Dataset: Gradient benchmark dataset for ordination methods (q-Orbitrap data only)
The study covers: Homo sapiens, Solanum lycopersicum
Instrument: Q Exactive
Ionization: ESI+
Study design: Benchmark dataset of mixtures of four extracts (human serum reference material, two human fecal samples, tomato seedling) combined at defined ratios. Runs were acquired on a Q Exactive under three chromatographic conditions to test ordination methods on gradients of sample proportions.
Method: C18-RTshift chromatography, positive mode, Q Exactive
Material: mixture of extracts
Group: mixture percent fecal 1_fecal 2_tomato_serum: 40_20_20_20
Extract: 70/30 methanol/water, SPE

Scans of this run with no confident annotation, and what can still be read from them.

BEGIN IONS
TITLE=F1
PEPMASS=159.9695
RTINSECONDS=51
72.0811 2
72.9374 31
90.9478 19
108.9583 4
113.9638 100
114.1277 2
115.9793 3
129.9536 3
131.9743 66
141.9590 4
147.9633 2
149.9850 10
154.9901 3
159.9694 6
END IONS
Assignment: Likely inorganic or metal-containing ion. Confidence 0.80.

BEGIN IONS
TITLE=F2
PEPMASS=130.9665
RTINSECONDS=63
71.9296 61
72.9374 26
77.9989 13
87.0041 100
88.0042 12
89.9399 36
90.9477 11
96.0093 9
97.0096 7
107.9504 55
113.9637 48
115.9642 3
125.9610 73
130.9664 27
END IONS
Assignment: Probably not a sample metabolite as such: iron adduct ion, FeC2H5NO2+. Confidence 0.97.

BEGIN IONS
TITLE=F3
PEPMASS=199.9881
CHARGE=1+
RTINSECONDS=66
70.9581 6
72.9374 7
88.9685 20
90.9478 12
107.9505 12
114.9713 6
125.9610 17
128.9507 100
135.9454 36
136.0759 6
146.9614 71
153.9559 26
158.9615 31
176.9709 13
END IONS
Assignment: Likely inorganic or metal-containing ion. Confidence 0.80.

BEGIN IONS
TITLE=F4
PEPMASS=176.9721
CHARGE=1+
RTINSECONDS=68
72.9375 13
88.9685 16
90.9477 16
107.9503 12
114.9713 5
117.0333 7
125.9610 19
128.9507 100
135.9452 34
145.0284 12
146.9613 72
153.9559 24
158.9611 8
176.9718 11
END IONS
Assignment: Likely inorganic or metal-containing ion. Confidence 0.80.

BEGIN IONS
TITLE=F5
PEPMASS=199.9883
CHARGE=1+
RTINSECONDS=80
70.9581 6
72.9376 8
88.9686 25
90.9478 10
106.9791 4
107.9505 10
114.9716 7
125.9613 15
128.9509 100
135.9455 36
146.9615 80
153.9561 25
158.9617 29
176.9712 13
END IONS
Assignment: Likely inorganic or metal-containing ion. Confidence 0.80.

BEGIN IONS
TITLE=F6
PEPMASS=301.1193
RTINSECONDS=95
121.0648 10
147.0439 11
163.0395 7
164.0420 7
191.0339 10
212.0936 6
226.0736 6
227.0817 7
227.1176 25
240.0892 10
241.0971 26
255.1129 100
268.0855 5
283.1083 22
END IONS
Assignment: C16H17N2O4+; most likely C16H16N2O4 as [M+H]+. No structure assigned. Confidence 0.82.
Ranked candidates for C16H16N2O4 [M+H]+: 5% C=CC1=C(C)C(=CC2=C(C)C(=CCC(=O)O)C(=O)N2)NC1=O (in silico); 5% C=CC1=C(C)C(=O)NC1=CC1=C(C)C(=CCC(=O)O)C(=O)N1 (in silico); 90% something else
Assigned peaks: 283.1083 = C16H15N2O3+ (loss of H2O); 255.1129 = C15H15N2O2+ (loss of CH2O2); 241.0971 = C14H13N2O2+ (loss of C2H4O2); 240.0892 = C14H12N2O2+•; 227.1176 = C14H15N2O+ (loss of C2H2O3); 227.0817 = C13H11N2O2+ (loss of C3H6O2); 191.0339 = C10H7O4+ (loss of C6H10N2); 163.0395 = C9H7O3+ (loss of C7H10N2O); 147.0439 = C9H7O2+ (loss of C7H10N2O2); 121.0648 = C8H9O+ (loss of C8H8N2O3)

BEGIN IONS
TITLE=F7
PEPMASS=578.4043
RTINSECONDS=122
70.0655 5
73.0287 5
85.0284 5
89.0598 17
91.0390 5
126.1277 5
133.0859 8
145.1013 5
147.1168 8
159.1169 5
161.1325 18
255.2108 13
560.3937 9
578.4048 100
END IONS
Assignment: Tentatively CC1CCC2(NC1)OC1CC3C4CCC5CC(OC6OC(CO)C(O)C(O)C6O)CCC5(C)C4CCC3(C)C1C2C or a related isomer (C33H55NO7, [M+H]+). This scan alone may not settle the call. Confidence 0.53.
Ranked candidates for C33H55NO7 [M+H]+: 53% CC1CCC2(NC1)OC1CC3C4CCC5CC(OC6OC(CO)C(O)C(O)C6O)CCC5(C)C4CCC3(C)C1C2C; 47% something else
Assigned peaks: 578.4048 = C33H56NO7+ precursor; 560.3937 = C33H54NO6+ (loss of H2O); 255.2108 = C19H27+; 161.1325 = C12H17+; 159.1169 = C12H15+; 147.1168 = C11H15+; 145.1013 = C11H13+; 126.1277 = C8H16N+; 91.0390 = C3H7O3+; 85.0284 = C4H5O2+; 73.0287 = C3H5O2+; 70.0655 = C4H8N+

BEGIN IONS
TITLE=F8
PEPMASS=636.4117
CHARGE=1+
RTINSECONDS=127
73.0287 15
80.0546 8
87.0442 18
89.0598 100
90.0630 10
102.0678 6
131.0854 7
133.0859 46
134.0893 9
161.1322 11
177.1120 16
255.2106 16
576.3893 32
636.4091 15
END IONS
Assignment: Tentative composition C35H58NO9+. This scan alone may not settle the call. Confidence 0.75.
Ranked candidates for C35H57NO9 [M+H]+: 13% CC(=O)OC1CC(C)CNC12OC1CC3C4CCC5CC(OC6OC(CO)C(O)C(O)C6O)CCC5(C)C4CCC3(C)C1C2C (in silico); 87% something else
Assigned peaks: 636.4091 = C35H58NO9+ precursor; 576.3893 = C33H54NO7+ (loss of C2H4O2); 255.2106 = C19H27+; 161.1322 = C12H17+; 131.0854 = C10H11+; 87.0442 = C4H7O2+; 73.0287 = C3H5O2+

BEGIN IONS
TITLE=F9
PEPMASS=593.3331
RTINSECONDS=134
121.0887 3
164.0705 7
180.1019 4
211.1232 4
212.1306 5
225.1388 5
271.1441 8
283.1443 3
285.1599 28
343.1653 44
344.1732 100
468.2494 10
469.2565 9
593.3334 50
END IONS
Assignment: C33H45N4O6+; most likely C33H44N4O6 as [M+H]+. No structure assigned. Confidence 0.74.
Ranked candidates for C33H44N4O6 [M+H]+: 17% CCC1=C(C)C(CC2=NC(=Cc3[nH]c(CC4NC(=O)C(C)C4CC)c(C)c3CCC(=O)O)C(CCC(=O)O)=C2C)NC1=O (in silico); 83% something else
Assigned peaks: 593.3334 = C33H45N4O6+ precursor; 468.2494 = C26H34N3O5+ (loss of C7H11NO); 344.1732 = C19H24N2O4+•; 343.1653 = C19H23N2O4+; 285.1599 = C17H21N2O2+; 271.1441 = C16H19N2O2+; 225.1388 = C15H17N2+; 164.0705 = C9H10NO2+

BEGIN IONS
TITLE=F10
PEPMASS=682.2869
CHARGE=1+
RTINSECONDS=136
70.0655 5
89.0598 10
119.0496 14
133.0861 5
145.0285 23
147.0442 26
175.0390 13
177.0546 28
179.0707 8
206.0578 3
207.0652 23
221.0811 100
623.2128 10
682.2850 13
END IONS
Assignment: Formula candidates: C36H44NO12+, score 0.59. Assuming C36H44NO12+: assigned ions: 623.2128 C33H35O12+, 221.0811 C12H13O4+, 207.0652 C11H11O4+, 179.0707 C10H11O3+, 177.0546 C10H9O3+, 175.0390 C10H7O3+, 147.0442 C9H7O2+, 145.0285 C9H5O2+, 119.0496 C8H7O+, 89.0598 C4H9O2+, 70.0655 C4H8N+.

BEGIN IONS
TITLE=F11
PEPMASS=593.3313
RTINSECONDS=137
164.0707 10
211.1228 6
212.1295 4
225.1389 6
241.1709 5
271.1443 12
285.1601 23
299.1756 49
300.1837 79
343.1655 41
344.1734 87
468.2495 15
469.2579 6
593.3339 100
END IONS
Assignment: Tentative composition C33H45N4O6+. Confidence 0.70.
Ranked candidates for C33H44N4O6 [M+H]+: 24% CCC1=C(C)C(C=c2[nH]c(=Cc3[nH]c(CC4NC(=O)C(C)C4CC)c(C)c3CCC(=O)O)c(CCC(=O)O)c2C)NC1=O; 4% CCC=C(C)C(CC1=NC(=Cc2[nH]c(CC3NC(=O)C(C)=C3CC)c(C)c2CCC(=O)O)C(CCC(=O)O)=C1C)NC=O; 72% something else
Assigned peaks: 593.3339 = C33H45N4O6+ precursor; 469.2579 = C28H37O6+ (loss of C5H8N4); 468.2495 = C26H34N3O5+ (loss of C7H11NO); 344.1734 = C19H24N2O4+•; 343.1655 = C19H23N2O4+; 300.1837 = C18H24N2O2+•; 299.1756 = C18H23N2O2+; 285.1601 = C17H21N2O2+; 271.1443 = C16H19N2O2+; 241.1709 = C16H21N2+; 225.1389 = C15H17N2+; 211.1228 = C14H15N2+; 164.0707 = C9H10NO2+

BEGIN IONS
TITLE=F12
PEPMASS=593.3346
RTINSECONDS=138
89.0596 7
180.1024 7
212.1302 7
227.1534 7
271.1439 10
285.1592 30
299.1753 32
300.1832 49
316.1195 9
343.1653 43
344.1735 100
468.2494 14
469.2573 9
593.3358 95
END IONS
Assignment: Tentative composition C33H45N4O6+. Confidence 0.70.
Ranked candidates for C33H44N4O6 [M+H]+: 24% CCC1=C(C)C(C=c2[nH]c(=Cc3[nH]c(CC4NC(=O)C(C)C4CC)c(C)c3CCC(=O)O)c(CCC(=O)O)c2C)NC1=O; 4% CCC=C(C)C(CC1=NC(=Cc2[nH]c(CC3NC(=O)C(C)=C3CC)c(C)c2CCC(=O)O)C(CCC(=O)O)=C1C)NC=O; 72% something else
Assigned peaks: 593.3358 = C33H45N4O6+ precursor; 468.2494 = C26H34N3O5+ (loss of C7H11NO); 344.1735 = C19H24N2O4+•; 343.1653 = C19H23N2O4+; 300.1832 = C18H24N2O2+•; 299.1753 = C18H23N2O2+; 285.1592 = C17H21N2O2+; 271.1439 = C16H19N2O2+; 227.1534 = C15H19N2+; 180.1024 = C10H14NO2+

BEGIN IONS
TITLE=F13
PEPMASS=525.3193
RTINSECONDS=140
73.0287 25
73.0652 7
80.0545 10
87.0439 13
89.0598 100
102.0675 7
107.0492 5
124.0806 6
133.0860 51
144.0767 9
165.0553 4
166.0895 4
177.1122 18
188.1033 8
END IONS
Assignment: Low-mass fragments fit 144.0767 C5H10N3O2+, 107.0492 C7H7O+, 89.0598 C4H9O2+, 87.0439 C4H7O2+, 73.0652 C4H9O+, 73.0287 C3H5O2+. Commonly read as 89.0598 (polyethylene glycol unit), though other structures fit.

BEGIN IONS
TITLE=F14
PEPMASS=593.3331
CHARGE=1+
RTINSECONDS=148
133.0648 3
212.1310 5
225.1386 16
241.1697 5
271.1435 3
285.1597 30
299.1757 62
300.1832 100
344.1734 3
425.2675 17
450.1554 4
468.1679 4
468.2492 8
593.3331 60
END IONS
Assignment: Tentative composition C33H45N4O6+. Confidence 0.57.
Ranked candidates for C33H44N4O6 [M+H]+: 17% CCC1=C(C)C(Cc2[nH]c(C=C3N=C(CC4NC(=O)C(C)C4CC)C(C)=C3CCC(=O)O)c(CCC(=O)O)c2C)NC1=O (in silico); 83% something else
Assigned peaks: 593.3331 = C33H45N4O6+ precursor; 468.2492 = C26H34N3O5+ (loss of C7H11NO); 300.1832 = C18H24N2O2+•; 299.1757 = C18H23N2O2+; 285.1597 = C17H21N2O2+; 241.1697 = C16H21N2+; 225.1386 = C15H17N2+

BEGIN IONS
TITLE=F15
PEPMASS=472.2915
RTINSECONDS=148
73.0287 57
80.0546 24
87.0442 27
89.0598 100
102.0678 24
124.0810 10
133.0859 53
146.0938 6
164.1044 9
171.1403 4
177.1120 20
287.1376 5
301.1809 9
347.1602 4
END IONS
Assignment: Formula candidates: C24H42NO8+, score 0.47. Low-mass fragments fit 89.0598 C4H9O2+, 87.0442 C4H7O2+, 73.0287 C3H5O2+. Commonly read as 89.0598 (polyethylene glycol unit), though other structures fit.

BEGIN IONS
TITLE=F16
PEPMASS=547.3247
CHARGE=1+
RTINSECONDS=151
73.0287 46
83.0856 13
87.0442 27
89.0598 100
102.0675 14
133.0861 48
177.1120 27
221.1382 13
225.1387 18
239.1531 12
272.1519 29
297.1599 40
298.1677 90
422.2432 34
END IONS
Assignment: Low-mass fragments fit 89.0598 C4H9O2+, 87.0442 C4H7O2+, 83.0856 C6H11+, 73.0287 C3H5O2+. Commonly read as 89.0598 (polyethylene glycol unit), though other structures fit.

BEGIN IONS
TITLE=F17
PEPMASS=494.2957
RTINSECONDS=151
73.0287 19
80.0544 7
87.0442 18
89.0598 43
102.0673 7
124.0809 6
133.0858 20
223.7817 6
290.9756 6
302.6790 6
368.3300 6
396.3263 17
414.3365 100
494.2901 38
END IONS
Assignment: C27H44NO5S+; most likely C27H43NO5S as [M+H]+. No structure assigned. Confidence 0.71.
Assigned peaks: 494.2901 = C27H44NO5S+ precursor; 414.3365 = C27H44NO2+ (loss of SO3); 396.3263 = C27H42NO+ (loss of H2O4S); 87.0442 = C4H7O2+; 73.0287 = C3H5O2+

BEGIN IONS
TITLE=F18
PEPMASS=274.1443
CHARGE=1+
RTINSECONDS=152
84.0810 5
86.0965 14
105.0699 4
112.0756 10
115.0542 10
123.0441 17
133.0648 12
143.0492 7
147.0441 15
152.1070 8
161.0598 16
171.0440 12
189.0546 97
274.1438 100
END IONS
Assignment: Tentatively O=C(C=CC=Cc1ccc(O)c(O)c1)N1CCCCC1 or a related isomer (C16H19NO3, [M+H]+). Confidence 0.51.
Ranked candidates for C16H19NO3 [M+H]+: 38% O=C(C=CC=Cc1ccc(O)c(O)c1)N1CCCCC1; 3% O=C(C=CC=Cc1cccc(O)c1O)N1CCCCC1 (in silico); 59% something else
Assigned peaks: 274.1438 = C16H20NO3+ precursor; 189.0546 = C11H9O3+ (loss of C5H11N); 171.0440 = C11H7O2+ (loss of C5H13NO); 161.0598 = C10H9O2+ (loss of C6H11NO); 152.1070 = C9H14NO+ (loss of C7H6O2); 147.0441 = C9H7O2+ (loss of C7H13NO); 143.0492 = C10H7O+ (loss of C6H13NO2); 133.0648 = C9H9O+ (loss of C7H11NO2); 123.0441 = C7H7O2+ (loss of C9H13NO); 115.0542 = C9H7+ (loss of C7H13NO3); 112.0756 = C6H10NO+ (loss of C10H10O2); 105.0699 = C8H9+ (loss of C8H11NO3); 86.0965 = C5H12N+ (loss of C11H8O3); 84.0810 = C5H10N+ (loss of C11H10O3)

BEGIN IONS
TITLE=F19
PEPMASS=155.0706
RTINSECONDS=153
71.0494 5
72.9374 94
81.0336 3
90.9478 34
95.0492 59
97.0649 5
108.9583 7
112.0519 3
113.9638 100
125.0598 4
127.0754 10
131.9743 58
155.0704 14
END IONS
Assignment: Ion formula C8H11O3+; adduct and structure open. Some main peaks are unassigned, so the spectrum may be mixed.

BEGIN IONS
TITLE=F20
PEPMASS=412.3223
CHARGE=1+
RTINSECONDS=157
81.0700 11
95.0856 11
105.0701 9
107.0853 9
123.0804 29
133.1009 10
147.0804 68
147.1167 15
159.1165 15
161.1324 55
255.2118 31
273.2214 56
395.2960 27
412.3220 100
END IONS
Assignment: Tentative composition C27H42NO2+. Confidence 0.90.
Assigned peaks: 412.3220 = C27H42NO2+ precursor; 273.2214 = C19H29O+ (loss of C8H13NO); 255.2118 = C19H27+ (loss of C8H15NO2); 161.1324 = C12H17+; 159.1165 = C12H15+; 147.1167 = C11H15+; 147.0804 = C10H11O+; 123.0804 = C8H11O+; 107.0853 = C8H11+; 105.0701 = C8H9+; 95.0856 = C7H11+; 81.0700 = C6H9+

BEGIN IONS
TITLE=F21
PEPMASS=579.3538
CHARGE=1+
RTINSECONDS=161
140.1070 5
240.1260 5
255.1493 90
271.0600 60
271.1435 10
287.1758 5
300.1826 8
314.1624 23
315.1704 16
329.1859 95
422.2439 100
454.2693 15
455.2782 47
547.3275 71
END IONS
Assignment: C33H47N4O5+; most likely C33H46N4O5 as [M+H]+. No structure assigned. Confidence 0.87.
Assigned peaks: 547.3275 = C32H43N4O4+ (loss of CH4O); 454.2693 = C26H36N3O4+ (loss of C7H11NO); 422.2439 = C25H32N3O3+ (loss of C8H15NO2); 329.1859 = C19H25N2O3+; 315.1704 = C18H23N2O3+; 314.1624 = C18H22N2O3+•; 287.1758 = C17H23N2O2+; 271.1435 = C16H19N2O2+; 271.0600 = C15H11O5+; 255.1493 = C16H19N2O+; 140.1070 = C8H14NO+

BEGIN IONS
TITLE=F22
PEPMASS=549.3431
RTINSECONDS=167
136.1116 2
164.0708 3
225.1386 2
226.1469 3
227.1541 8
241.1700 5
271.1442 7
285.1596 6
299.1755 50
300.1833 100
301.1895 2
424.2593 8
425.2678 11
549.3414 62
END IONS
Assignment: Tentative composition C32H45N4O4+. This scan alone may not settle the call. Confidence 0.82.
Assigned peaks: 549.3414 = C32H45N4O4+ precursor; 424.2593 = C25H34N3O3+ (loss of C7H11NO); 300.1833 = C18H24N2O2+•; 299.1755 = C18H23N2O2+; 285.1596 = C17H21N2O2+; 271.1442 = C16H19N2O2+; 241.1700 = C16H21N2+; 227.1541 = C15H19N2+

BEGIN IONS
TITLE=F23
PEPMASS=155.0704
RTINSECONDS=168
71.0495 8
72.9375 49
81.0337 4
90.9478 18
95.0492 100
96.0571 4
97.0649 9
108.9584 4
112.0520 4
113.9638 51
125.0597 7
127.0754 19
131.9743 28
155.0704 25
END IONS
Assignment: Ion formula C8H11O3+; adduct and structure open. Some main peaks are unassigned, so the spectrum may be mixed.

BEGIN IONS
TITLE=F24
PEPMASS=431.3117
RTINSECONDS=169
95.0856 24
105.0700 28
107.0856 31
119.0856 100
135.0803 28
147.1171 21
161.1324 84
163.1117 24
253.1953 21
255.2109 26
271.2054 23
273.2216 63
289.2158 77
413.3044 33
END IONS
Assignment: Tentative composition C22H43N2O6+. This spectrum alone may not be enough to confirm it. Confidence 0.64.
Ranked candidates for C22H42N2O6 [M+H]+: 30% N-3-hydroxy-13-methyl-hexadecanoyl glycyl-serine, CC(C)CCCCCCCCCCCC(O)CC(=O)NCC(=O)NC(CO)C(=O)O; 70% something else
Assigned peaks: 289.2158 = C19H29O2+ (loss of C3H14N2O4); 273.2216 = C19H29O+ (loss of C3H14N2O5); 271.2054 = C19H27O+ (loss of C3H16N2O5); 255.2109 = C19H27+ (loss of C3H16N2O6); 253.1953 = C19H25+ (loss of C3H18N2O6); 163.1117 = C11H15O+; 161.1324 = C12H17+; 147.1171 = C11H15+; 135.0803 = C9H11O+; 119.0856 = C9H11+; 107.0856 = C8H11+; 105.0700 = C8H9+; 95.0856 = C7H11+

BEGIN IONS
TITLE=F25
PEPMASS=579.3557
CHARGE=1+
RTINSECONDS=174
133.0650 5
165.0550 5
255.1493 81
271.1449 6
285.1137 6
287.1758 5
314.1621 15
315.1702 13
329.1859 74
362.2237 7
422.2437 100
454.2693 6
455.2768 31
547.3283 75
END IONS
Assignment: C33H47N4O5+; most likely C33H46N4O5 as [M+H]+. No structure assigned. Confidence 0.88.
Assigned peaks: 547.3283 = C32H43N4O4+ (loss of CH4O); 455.2768 = C26H37N3O4+•; 454.2693 = C26H36N3O4+ (loss of C7H11NO); 422.2437 = C25H32N3O3+ (loss of C8H15NO2); 362.2237 = C23H28N3O+; 329.1859 = C19H25N2O3+; 315.1702 = C18H23N2O3+; 314.1621 = C18H22N2O3+•; 287.1758 = C17H23N2O2+; 285.1137 = C18H13N4+; 271.1449 = C16H19N2O2+; 255.1493 = C16H19N2O+; 165.0550 = C9H9O3+; 133.0650 = C9H9O+

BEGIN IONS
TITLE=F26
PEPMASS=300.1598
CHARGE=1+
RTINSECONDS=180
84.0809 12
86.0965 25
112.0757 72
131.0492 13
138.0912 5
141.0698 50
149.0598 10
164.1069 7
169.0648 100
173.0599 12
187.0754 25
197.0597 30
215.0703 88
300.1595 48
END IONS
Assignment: Tentatively O=C(C=CC=CC=Cc1ccc(O)c(O)c1)N1CCCCC1 (C18H21NO3, [M+H]+). Confidence 0.55.
Ranked candidates for C18H21NO3 [M+H]+: 55% O=C(C=CC=CC=Cc1ccc(O)c(O)c1)N1CCCCC1; 45% something else
Assigned peaks: 300.1595 = C18H22NO3+ precursor; 215.0703 = C13H11O3+ (loss of C5H11N); 197.0597 = C13H9O2+ (loss of C5H13NO); 187.0754 = C12H11O2+ (loss of C6H11NO); 173.0599 = C11H9O2+ (loss of C7H13NO); 169.0648 = C12H9O+ (loss of C6H13NO2); 164.1069 = C10H14NO+ (loss of C8H8O2); 149.0598 = C9H9O2+ (loss of C9H13NO); 141.0698 = C11H9+ (loss of C7H13NO3); 138.0912 = C8H12NO+ (loss of C10H10O2); 131.0492 = C9H7O+ (loss of C9H15NO2); 112.0757 = C6H10NO+ (loss of C12H12O2); 86.0965 = C5H12N+; 84.0809 = C5H10N+

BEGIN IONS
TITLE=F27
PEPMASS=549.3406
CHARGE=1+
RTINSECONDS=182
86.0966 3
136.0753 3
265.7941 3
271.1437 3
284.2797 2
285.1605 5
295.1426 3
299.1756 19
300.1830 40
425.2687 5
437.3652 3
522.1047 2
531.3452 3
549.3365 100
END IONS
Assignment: Low-mass fragments fit 136.0753 C8H10NO+, 86.0966 C5H12N+.

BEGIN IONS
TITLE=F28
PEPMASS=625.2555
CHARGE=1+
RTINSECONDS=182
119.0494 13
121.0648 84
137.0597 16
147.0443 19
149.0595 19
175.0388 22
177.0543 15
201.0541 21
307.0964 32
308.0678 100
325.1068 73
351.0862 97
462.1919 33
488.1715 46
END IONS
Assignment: [M+H]+ of C36H36N2O8; probably Grossamide or its isomer, COc1cc(C2Oc3c(OC)cc(C=CC(=O)NCCc4ccc(O)cc4)cc3C2C(=O)NCCc2ccc(O)cc2)ccc1O or a near isomer. Likely class: 2-arylbenzofuran flavonoids. Confidence 0.83.
Ranked candidates for C36H36N2O8 [M+H]+: 22% Grossamide or its isomer, COc1cc(C2Oc3c(OC)cc(C=CC(=O)NCCc4ccc(O)cc4)cc3C2C(=O)NCCc2ccc(O)cc2)ccc1O; 5% COc1cc(C=C(C(=O)NCCc2ccc(O)cc2)C(=Cc2ccc(O)c(OC)c2)C(=O)NCCc2ccc(O)cc2)ccc1O; 3% COc1cc(O)cc(C2Oc3c(OC)cc(C=CC(=O)NCCc4ccc(O)cc4)cc3C2C(=O)NCCc2ccc(O)cc2)c1; 70% something else
Assigned peaks: 488.1715 = C28H26NO7+ (loss of C8H11NO); 462.1919 = C27H28NO6+ (loss of C9H9NO2); 351.0862 = C20H15O6+; 325.1068 = C19H17O5+; 308.0678 = C18H12O5+•; 307.0964 = C19H15O4+; 201.0541 = C12H9O3+; 177.0543 = C10H9O3+; 175.0388 = C10H7O3+; 149.0595 = C9H9O2+; 147.0443 = C9H7O2+; 137.0597 = C8H9O2+; 121.0648 = C8H9O+; 119.0494 = C8H7O+

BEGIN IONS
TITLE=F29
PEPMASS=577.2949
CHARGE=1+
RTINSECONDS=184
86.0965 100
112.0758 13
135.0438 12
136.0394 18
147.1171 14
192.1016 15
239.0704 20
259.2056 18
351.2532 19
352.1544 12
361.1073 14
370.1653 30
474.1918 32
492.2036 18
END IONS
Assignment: Low-mass fragments fit 147.1171 C11H15+, 112.0758 C6H10NO+, 86.0965 C5H12N+. Commonly read as 86.0965 (leucine or isoleucine immonium), though other structures fit.
